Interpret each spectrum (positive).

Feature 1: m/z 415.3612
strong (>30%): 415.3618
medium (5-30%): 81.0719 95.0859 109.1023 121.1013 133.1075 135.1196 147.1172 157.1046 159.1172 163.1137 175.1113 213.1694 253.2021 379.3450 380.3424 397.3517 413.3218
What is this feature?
Best ion formula, uncertain: C28H47O2+. A better scan would help confirm this. Estimated probability 0.89. Retention 9.2 min.
Peak formulas, by exact mass: 415.3618 C28H47O2+ (precursor) | 397.3517 C28H45O+ loss of H2O | 175.1113 C12H15O+ | 163.1137 C11H15O+ | 159.1172 C12H15+ | 147.1172 C11H15+ | 121.1013 C9H13+ | 109.1023 C8H13+ | 95.0859 C7H11+ | 81.0719 C6H9+
Candidates for C28H46O2 [M+H]+, with the chance of each: CC(C)=C(C)CCC(C)C1C(O)CC2C3CC=C4CC(O)CCC4(C)C3CCC21C: 10% | C=C1C(=CC=C2CCCC3(C)C2CCC3C(C)CCC(C)C(C)C)CC(O)CC1O: 5% | C=C(CCC(C)C1CCC2C3C(O)C(O)C4=CCCCC4(C)C3CCC12C)C(C)C: 5% | none of these: 80%

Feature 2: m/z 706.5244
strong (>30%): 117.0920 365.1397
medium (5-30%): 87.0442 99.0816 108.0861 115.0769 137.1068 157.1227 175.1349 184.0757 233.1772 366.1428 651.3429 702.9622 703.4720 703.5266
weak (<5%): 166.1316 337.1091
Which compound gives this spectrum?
Best ion formula, uncertain: C41H73NO6P+. This ion alone may not settle the call. Retention 9.2 min.

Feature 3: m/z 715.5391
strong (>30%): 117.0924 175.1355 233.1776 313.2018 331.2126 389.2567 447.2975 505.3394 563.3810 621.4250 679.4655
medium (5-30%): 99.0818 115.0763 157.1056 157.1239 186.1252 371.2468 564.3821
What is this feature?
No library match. Tentative formulas, best first: C39H76N2O7P+, score 0.10. Retention 9.2 min.

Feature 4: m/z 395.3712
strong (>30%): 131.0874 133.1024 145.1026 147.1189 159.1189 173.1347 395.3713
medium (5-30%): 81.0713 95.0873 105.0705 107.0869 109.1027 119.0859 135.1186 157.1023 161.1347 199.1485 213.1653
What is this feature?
Ion C29H47+, likely [M+H-2H2O]+ of C29H50O2; structure open. Class: Steroids and steroid derivatives. Estimated probability 0.90. Retention 9.2 min.
Peak formulas, by exact mass: 395.3713 C29H47+ (precursor) | 213.1653 C16H21+ loss of C13H26 | 199.1485 C15H19+ loss of C14H28 | 173.1347 C13H17+ | 161.1347 C12H17+ | 159.1189 C12H15+ | 157.1023 C12H13+ | 147.1189 C11H15+ | 145.1026 C11H13+ | 135.1186 C10H15+ | 133.1024 C10H13+ | 131.0874 C10H11+ | 119.0859 C9H11+ | 109.1027 C8H13+ | 107.0869 C8H11+ | 105.0705 C8H9+ | 95.0873 C7H11+ | 81.0713 C6H9+

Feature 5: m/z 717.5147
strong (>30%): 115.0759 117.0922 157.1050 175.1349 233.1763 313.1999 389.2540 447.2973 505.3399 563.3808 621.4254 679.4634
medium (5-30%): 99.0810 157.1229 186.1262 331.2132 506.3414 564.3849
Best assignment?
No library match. Tentative formulas, best first: C39H73O11+, score 0.13. Retention 9.2 min.

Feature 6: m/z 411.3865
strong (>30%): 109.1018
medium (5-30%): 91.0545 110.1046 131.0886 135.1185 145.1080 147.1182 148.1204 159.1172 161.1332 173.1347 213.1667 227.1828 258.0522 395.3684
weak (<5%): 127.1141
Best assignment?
Ion C26H51O3+, likely [M+H]+ of C26H50O3; structure open. A better scan would help confirm this. Estimated probability 0.87. Retention 9.3 min.
Peak formulas, by exact mass: 173.1347 C13H17+ | 161.1332 C12H17+ | 159.1172 C12H15+ | 147.1182 C11H15+ | 135.1185 C10H15+ | 109.1018 C8H13+ | 91.0545 C7H7+

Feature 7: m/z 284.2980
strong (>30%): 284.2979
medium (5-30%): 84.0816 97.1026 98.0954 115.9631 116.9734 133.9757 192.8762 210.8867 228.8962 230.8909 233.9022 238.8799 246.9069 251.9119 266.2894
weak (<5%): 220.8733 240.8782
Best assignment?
Likely inorganic or metal-containing ion. Estimated probability 0.80. Retention 9.3 min.

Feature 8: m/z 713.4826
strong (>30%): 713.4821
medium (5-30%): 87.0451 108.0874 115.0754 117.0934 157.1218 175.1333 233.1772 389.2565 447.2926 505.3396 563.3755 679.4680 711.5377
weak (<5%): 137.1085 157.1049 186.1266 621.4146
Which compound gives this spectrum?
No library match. No confident formula. By mass alone: 137.1085 C8H13N2+, 87.0451 C4H7O2+. Retention 9.4 min.

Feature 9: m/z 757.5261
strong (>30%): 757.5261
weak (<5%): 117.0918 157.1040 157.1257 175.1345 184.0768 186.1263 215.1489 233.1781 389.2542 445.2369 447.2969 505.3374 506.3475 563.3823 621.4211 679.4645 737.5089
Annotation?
Best ion formula, uncertain: C42H75N2NaO6P+. This ion alone may not settle the call. Estimated probability 0.88. Retention 9.4 min.
Peak formulas, by exact mass: 757.5261 C42H75N2NaO6P+ (precursor) | 184.0768 C12H10NO+ | 117.0918 C6H13O2+

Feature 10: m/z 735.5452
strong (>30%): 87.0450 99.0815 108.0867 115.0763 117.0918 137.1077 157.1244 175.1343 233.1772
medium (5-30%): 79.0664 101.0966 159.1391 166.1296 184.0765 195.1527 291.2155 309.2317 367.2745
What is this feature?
Best ion formula, uncertain: C42H76N2O6P+. A better scan would help confirm this. Estimated probability 0.84. Retention 9.4 min.
Peak formulas, by exact mass: 184.0765 C12H10NO+ | 159.1391 C9H19O2+ | 157.1244 C9H17O2+ | 117.0918 C6H13O2+ | 115.0763 C6H11O2+ | 101.0966 C6H13O+ | 99.0815 C6H11O+ | 87.0450 C4H7O2+

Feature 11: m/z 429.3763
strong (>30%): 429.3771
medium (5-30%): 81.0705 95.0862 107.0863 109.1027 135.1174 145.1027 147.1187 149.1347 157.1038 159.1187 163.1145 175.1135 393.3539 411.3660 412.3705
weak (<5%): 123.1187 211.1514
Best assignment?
Ion C29H49O2+, likely [M+H]+ of C29H48O2; structure open. Class: Steroids and steroid derivatives. Estimated probability 0.90. Retention 9.4 min.
Peak formulas, by exact mass: 429.3771 C29H49O2+ (precursor) | 411.3660 C29H47O+ loss of H2O | 393.3539 C29H45+ loss of 2 H2O | 175.1135 C12H15O+ | 159.1187 C12H15+ | 147.1187 C11H15+ | 145.1027 C11H13+ | 135.1174 C10H15+ | 123.1187 C9H15+ | 109.1027 C8H13+ | 107.0863 C8H11+ | 95.0862 C7H11+ | 81.0705 C6H9+
Candidates for C29H48O2 [M+H]+, with the chance of each: CCC(CCC(C)C1CCC2C3C(=O)C=C4CC(O)CCC4(C)C3CCC12C)C(C)C: 30% | CCC(CCC(C)C1CCC2C3C(C=O)=C4CC(O)CCC4(C)C3CCC12C)C(C)C: 8% | Stigmastane-3,6-dione, CCC(CCC(C)C1CCC2C3CC(=O)C4CC(=O)CCC4(C)C3CCC12C)C(C)C: 5% | CCC(CCC(C)C1CCC2C3C(=O)C(=O)C4CCCCC4(C)C3CCC12C)C(C)C: 3% | none of these: 54%

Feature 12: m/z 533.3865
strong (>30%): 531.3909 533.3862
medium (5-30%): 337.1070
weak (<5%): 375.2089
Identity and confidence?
Best ion formula, uncertain: C30H54NaO6+. This ion alone may not settle the call. Retention 9.5 min.

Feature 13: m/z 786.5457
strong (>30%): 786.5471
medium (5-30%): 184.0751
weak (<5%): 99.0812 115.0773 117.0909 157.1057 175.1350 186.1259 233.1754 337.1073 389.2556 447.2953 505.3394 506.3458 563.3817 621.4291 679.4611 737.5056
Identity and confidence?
Best ion formula, uncertain: C44H78NNaO7P+. This ion alone may not settle the call. Estimated probability 0.71. Retention 9.6 min.
Peak formulas, by exact mass: 786.5471 C44H78NNaO7P+ (precursor) | 233.1754 C12H25O4+ | 175.1350 C9H19O3+ | 117.0909 C6H13O2+ | 115.0773 C6H11O2+ | 99.0812 C6H11O+

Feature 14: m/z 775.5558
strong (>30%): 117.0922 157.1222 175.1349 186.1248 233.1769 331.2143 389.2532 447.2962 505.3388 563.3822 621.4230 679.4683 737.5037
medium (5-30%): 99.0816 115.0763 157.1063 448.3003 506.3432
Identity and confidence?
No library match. No confident formula. Retention 9.6 min.

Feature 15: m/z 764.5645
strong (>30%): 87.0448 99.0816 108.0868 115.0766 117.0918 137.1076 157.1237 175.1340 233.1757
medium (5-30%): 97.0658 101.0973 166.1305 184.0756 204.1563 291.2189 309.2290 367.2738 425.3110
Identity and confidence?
Best ion formula, uncertain: C44H79NO7P+. A better scan would help confirm this. Estimated probability 0.69. Retention 9.6 min.
Peak formulas, by exact mass: 233.1757 C12H25O4+ | 175.1340 C9H19O3+ | 157.1237 C9H17O2+ | 117.0918 C6H13O2+ | 115.0766 C6H11O2+ | 101.0973 C6H13O+ | 99.0816 C6H11O+ | 97.0658 C6H9O+ | 87.0448 C4H7O2+

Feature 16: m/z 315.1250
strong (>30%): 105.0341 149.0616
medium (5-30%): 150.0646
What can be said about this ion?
[M+H]+ of C18H18O5; probably Diethylene glycol dibenzoate, O=C(OCCOCCOC(=O)c1ccccc1)c1ccccc1 or a near isomer. Estimated probability 0.89. Retention 9.7 min.
Peak formulas, by exact mass: 149.0616 C9H9O2+ loss of C9H10O3 | 105.0341 C7H5O+
Candidates for C18H18O5 [M+H]+, with the chance of each: Diethylene glycol dibenzoate, O=C(OCCOCCOC(=O)c1ccccc1)c1ccccc1: 45% | none of these: 55%

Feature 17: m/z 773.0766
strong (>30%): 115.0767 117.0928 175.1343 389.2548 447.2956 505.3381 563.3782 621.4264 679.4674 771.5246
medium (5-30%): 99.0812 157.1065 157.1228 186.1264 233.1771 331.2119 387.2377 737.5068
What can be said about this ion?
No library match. No confident formula. By mass alone: 117.0928 C6H13O2+. Retention 9.7 min.

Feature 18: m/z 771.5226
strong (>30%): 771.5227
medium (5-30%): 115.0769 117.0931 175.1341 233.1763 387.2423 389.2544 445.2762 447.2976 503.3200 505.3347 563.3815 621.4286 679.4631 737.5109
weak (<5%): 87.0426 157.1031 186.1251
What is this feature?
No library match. No confident formula. By mass alone: 117.0931 C6H13O2+, 87.0426 C4H7O2+. Retention 9.7 min.

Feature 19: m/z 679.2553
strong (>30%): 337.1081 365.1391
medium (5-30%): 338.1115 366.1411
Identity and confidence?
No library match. Tentative formulas, best first: C40H39O10+, score 0.15. Retention 9.7 min.

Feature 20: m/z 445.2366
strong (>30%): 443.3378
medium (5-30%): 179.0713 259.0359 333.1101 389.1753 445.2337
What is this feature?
Best ion formula, uncertain: C20H39NaO7P+. Much of the strong signal is not assigned to this ion. Retention 9.8 min.

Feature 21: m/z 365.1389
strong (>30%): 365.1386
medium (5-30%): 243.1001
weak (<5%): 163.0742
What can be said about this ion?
Best ion formula, uncertain: C20H22NaO5+. A better scan would help confirm this. Estimated probability 0.89. Retention 9.8 min.

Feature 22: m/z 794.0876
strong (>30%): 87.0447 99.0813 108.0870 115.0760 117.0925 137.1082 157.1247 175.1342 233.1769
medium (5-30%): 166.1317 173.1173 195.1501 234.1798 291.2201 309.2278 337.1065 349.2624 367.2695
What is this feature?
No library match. No confident formula. By mass alone: 137.1082 C8H13N2+, 87.0447 C4H7O2+. Retention 9.8 min.

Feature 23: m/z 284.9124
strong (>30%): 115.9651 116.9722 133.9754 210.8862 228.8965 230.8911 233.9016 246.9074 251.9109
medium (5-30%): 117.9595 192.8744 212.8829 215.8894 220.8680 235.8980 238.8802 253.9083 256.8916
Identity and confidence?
Likely inorganic or metal-containing ion. Estimated probability 0.80. Retention 10.1 min.

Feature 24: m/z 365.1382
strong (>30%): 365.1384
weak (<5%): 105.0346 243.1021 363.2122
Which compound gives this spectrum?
Best ion formula, uncertain: C20H22NaO5+. A better scan would help confirm this. Estimated probability 0.86. Retention 10.4 min.
Peak formulas, by exact mass: 365.1384 C20H22NaO5+ (precursor) | 105.0346 C7H5O+

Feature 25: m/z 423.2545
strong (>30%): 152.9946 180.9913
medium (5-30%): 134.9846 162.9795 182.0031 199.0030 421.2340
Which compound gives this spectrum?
Ion C20H40O7P+, likely [M+H]+ of C20H39O7P; structure open. A better scan would help confirm this. Estimated probability 0.84. Retention 10.4 min.
Peak formulas, by exact mass: 180.9913 C4H6O6P+ | 162.9795 C4H4O5P+ | 152.9946 C3H6O5P+ | 134.9846 C3H4O4P+
Candidates for C20H39O7P [M+H]+, with the chance of each: dibutyl 2-dibutoxyphosphorylbutanedioate, CCCCOC(=O)CC(C(=O)OCCCC)P(=O)(OCCCC)OCCCC: 30% | (1,4-dioctoxy-1,4-dioxobutan-2-yl)phosphonic acid, CCCCCCCCOC(=O)CC(C(=O)OCCCCCCCC)P(=O)(O)O: 11% | none of these: 59%

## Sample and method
Source: Homo sapiens
MS platform: maXis
Preparation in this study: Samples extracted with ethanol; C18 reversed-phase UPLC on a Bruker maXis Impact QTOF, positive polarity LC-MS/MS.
Material: oral cavity swab
Clinical group: healthy late preterm infant
Method: C18 RP-UPLC maXis Impact positive mode
Accession: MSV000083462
